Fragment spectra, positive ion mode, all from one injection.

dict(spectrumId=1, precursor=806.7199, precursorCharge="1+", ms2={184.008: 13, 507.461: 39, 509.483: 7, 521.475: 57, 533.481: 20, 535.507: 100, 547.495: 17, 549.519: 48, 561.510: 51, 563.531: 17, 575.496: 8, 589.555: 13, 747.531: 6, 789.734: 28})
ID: Best ion formula, uncertain: C50H96NO6+. A better scan would help confirm this. Elutes at 65.4 min.
Fragment ions: 589.555 C39H73O3+ | 561.510 C36H67NO3+• | 547.495 C35H65NO3+• | 535.507 C35H67O3+

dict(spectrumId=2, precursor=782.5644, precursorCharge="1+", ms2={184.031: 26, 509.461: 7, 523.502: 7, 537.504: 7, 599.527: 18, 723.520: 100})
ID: The ion is C42H82NNaO8P+. A better scan would help confirm this. Elutes at 65.6 min.

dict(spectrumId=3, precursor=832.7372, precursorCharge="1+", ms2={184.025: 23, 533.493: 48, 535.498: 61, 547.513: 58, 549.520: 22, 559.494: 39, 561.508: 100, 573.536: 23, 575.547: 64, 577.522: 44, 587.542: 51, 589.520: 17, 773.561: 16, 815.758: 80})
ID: Best ion formula, uncertain: C52H98NO6+. A better scan would help confirm this. Elutes at 65.6 min.

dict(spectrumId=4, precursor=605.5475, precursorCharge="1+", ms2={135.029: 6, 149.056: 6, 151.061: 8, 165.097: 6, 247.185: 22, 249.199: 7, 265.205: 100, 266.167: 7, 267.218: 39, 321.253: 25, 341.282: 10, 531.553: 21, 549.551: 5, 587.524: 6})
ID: The ion is C39H73O4+. A better scan would help confirm this. Elutes at 65.7 min.

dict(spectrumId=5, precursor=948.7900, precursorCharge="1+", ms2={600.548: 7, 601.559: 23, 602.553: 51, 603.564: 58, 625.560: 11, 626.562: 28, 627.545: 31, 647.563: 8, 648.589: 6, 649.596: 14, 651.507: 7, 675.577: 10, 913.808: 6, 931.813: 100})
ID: Best ion formula, uncertain: C61H104NO6+. What was isolated is the M+2 isotope of that ion. Elutes at 65.7 min.

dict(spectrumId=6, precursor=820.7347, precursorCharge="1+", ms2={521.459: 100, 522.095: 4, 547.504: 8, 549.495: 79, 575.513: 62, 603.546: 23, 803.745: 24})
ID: The ion is C51H98NO6+. A better scan would help confirm this. Elutes at 65.8 min.

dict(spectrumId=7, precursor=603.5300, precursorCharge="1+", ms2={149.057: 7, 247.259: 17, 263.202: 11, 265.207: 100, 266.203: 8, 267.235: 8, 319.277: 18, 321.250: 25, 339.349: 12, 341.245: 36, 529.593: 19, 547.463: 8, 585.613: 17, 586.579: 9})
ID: Best ion formula, uncertain: C39H71O4+. A better scan would help confirm this. Much of the strong signal is not assigned to this ion. Elutes at 65.8 min.

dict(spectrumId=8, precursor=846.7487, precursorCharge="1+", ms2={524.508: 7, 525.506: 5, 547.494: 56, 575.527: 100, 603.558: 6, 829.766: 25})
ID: Best ion formula, uncertain: C53H100NO6+. A better scan would help confirm this. Elutes at 65.9 min.
Fragment ions: 575.527 C37H69NO3+• | 547.494 C35H65NO3+•

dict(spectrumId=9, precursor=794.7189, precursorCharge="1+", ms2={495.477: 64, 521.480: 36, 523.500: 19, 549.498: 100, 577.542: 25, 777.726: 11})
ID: Best ion formula, uncertain: C49H96NO6+. A better scan would help confirm this. Elutes at 65.9 min.

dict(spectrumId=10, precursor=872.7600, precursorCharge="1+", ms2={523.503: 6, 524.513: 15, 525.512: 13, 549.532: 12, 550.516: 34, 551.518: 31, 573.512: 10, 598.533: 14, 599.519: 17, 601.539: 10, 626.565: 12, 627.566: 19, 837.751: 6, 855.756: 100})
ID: Best ion formula, uncertain: C55H100NO6+. What was isolated is the M+2 isotope of that ion. Elutes at 65.9 min.

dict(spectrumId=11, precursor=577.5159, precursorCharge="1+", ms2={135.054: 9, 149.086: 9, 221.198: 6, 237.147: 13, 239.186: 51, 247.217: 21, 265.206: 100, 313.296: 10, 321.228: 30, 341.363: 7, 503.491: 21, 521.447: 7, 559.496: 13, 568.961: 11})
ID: The ion is C37H69O4+. A better scan would help confirm this. Much of the strong signal is not assigned to this ion. Elutes at 65.9 min.

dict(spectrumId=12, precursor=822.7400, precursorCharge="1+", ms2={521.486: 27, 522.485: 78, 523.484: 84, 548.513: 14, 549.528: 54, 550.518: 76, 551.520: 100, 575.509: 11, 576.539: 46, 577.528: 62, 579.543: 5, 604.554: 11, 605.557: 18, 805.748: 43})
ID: Best ion formula, uncertain: C51H98NO6+. What was isolated is the M+2 isotope of that ion. Elutes at 66.0 min.

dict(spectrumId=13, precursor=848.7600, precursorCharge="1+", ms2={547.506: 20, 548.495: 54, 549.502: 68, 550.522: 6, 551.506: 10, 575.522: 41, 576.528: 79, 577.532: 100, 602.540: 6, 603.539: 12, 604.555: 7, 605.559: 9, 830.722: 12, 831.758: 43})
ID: Best ion formula, uncertain: C53H100NO6+. What was isolated is the M+2 isotope of that ion. Elutes at 66.0 min.

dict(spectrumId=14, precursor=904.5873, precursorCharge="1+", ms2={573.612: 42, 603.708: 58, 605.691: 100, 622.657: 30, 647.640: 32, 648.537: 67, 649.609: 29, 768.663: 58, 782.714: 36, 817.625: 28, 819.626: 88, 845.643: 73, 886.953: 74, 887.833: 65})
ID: Best ion formula, uncertain: C47H87NO13P+. Elutes at 66.0 min.

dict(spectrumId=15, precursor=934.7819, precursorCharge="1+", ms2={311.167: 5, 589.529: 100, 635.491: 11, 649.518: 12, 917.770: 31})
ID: The ion is C60H104NO6+. A better scan would help confirm this. Elutes at 66.1 min.

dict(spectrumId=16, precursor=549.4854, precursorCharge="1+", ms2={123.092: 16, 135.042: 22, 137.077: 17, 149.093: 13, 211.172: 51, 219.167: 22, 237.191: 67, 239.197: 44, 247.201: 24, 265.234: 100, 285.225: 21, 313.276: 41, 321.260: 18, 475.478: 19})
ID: The ion is C35H65O4+. A better scan would help confirm this. Elutes at 66.1 min.

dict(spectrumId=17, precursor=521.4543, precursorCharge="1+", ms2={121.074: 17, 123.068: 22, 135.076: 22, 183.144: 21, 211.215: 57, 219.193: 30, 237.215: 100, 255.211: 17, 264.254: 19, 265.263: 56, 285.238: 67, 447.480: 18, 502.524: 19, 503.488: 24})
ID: The ion is C33H61O4+. A better scan would help confirm this. Much of the strong signal is not assigned to this ion. Elutes at 66.2 min.

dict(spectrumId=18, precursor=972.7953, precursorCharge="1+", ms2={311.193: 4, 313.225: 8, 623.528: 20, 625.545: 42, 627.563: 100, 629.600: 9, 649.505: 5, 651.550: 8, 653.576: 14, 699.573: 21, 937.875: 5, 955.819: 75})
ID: Best ion formula, uncertain: C63H106NO6+. A better scan would help confirm this. Elutes at 66.3 min.

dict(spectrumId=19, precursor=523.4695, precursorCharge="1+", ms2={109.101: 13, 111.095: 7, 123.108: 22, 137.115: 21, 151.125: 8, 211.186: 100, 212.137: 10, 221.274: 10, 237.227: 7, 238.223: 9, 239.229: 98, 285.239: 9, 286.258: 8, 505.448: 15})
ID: The ion is C33H63O4+. A better scan would help confirm this. Elutes at 66.3 min.

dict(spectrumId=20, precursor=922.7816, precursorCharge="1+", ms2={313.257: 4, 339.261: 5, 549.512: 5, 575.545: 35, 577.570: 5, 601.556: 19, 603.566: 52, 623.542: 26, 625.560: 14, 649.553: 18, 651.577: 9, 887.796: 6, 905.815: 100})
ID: Best ion formula, uncertain: C59H104NO6+. Elutes at 66.3 min.

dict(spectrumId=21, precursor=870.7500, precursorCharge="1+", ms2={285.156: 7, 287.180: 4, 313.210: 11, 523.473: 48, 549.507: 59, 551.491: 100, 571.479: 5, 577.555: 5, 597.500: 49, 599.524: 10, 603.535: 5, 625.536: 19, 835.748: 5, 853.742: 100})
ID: Best ion formula, uncertain: C55H100NO6+. Elutes at 66.4 min.

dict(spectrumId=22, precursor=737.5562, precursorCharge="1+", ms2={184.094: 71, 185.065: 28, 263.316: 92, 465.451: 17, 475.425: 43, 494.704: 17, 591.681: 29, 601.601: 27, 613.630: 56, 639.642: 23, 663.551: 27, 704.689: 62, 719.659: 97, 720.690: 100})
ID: Best ion formula, uncertain: C42H78N2O6P+. A better scan would help confirm this. Much of the strong signal is not assigned to this ion. Elutes at 66.5 min.

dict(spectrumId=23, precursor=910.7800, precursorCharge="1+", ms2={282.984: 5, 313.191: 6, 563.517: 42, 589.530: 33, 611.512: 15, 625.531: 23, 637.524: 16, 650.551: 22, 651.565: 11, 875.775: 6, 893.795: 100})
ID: Best ion formula, uncertain: C58H104NO6+. A better scan would help confirm this. Elutes at 66.6 min.

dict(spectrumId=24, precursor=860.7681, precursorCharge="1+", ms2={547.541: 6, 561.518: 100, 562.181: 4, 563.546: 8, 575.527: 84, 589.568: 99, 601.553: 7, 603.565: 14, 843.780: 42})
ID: The ion is C54H102NO6+. A better scan would help confirm this. Elutes at 66.7 min.

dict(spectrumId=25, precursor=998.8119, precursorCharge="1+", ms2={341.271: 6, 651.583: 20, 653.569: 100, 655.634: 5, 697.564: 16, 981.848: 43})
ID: Best ion formula, uncertain: C65H108NO6+. Elutes at 66.8 min.
Fragment ions: 697.564 C44H75NO5+• | 655.634 C45H83O2+ | 653.569 C40H77O6+ | 651.583 C48H75+

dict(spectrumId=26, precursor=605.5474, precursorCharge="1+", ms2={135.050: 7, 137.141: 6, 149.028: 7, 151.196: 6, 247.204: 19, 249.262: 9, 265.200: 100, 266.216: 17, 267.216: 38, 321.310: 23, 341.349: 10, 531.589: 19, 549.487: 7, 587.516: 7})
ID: The ion is C39H73O4+. A better scan would help confirm this. Elutes at 66.8 min.

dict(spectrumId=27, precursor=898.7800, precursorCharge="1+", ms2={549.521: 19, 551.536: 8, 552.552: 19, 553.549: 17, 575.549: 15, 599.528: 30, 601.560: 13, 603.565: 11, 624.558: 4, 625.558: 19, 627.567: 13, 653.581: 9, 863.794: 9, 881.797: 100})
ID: Best ion formula, uncertain: C57H104NO6+. A better scan would help confirm this. Elutes at 66.9 min.

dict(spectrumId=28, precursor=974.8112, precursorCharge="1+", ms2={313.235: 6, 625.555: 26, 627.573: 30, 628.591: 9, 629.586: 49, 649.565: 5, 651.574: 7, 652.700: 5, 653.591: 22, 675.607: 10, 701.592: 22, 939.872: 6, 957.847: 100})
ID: Best ion formula, uncertain: C63H108NO6+. A better scan would help confirm this. Elutes at 66.9 min.
Fragment ions: 701.592 C44H79NO5+• | 675.607 C47H79O2+ | 629.586 C42H77O3+ | 627.573 C45H73N+• | 625.555 C42H73O3+

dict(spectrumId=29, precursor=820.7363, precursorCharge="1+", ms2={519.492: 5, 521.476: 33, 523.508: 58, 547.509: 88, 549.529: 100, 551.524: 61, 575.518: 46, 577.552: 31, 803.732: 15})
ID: Best ion formula, uncertain: C51H98NO6+. A better scan would help confirm this. Elutes at 66.9 min.

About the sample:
Source: Homo sapiens
Acquired on: LTQ Orbitrap Velos
Preparation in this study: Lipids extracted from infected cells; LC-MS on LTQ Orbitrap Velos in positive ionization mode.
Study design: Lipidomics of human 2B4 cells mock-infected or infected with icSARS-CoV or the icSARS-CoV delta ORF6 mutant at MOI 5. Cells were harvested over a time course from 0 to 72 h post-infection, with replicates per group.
Strain: 2B4
Time: 12 h post-infection
Method: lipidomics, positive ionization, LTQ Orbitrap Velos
Dose: MOI 5
Material: cells
Treatment: mock infection
Project: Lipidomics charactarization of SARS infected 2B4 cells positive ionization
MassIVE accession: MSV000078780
